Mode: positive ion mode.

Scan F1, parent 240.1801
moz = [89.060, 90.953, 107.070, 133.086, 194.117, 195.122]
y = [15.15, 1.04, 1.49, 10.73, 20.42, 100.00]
assignment = ["C4H9O2+", "", "", "", "", "C8H19O5+ (C2H7N lost)"]
Assignment: Tentatively 3,6,9,12-Tetraoxatetradecan-1-ol, CCOCCOCCOCCOCCO (C10H22O5, [M+NH4]+). Class: Organooxygen compounds. Confidence 0.60.
Structure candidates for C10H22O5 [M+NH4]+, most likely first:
- 3,6,9,12-Tetraoxatetradecan-1-ol, CCOCCOCCOCCOCCO (0.60)
- other (0.40)

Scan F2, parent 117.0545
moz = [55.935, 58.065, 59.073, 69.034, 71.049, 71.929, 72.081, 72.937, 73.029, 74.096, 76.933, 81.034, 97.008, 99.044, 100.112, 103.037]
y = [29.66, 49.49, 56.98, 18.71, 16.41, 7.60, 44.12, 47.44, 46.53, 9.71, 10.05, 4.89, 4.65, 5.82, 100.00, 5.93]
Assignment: Ion formula probably C5H9O3+. Some main peaks are unassigned, so the spectrum may be mixed.

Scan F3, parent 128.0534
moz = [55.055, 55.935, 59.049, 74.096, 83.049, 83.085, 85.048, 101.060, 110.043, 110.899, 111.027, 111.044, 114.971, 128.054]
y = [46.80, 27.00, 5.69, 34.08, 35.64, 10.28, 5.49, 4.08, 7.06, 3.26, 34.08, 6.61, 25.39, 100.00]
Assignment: Neutral losses: NH3 to 111.027, H2O to 110.043, HNCO to 85.048. Low-mass fragments fit 55.055 C4H7+. No formula scored well. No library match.
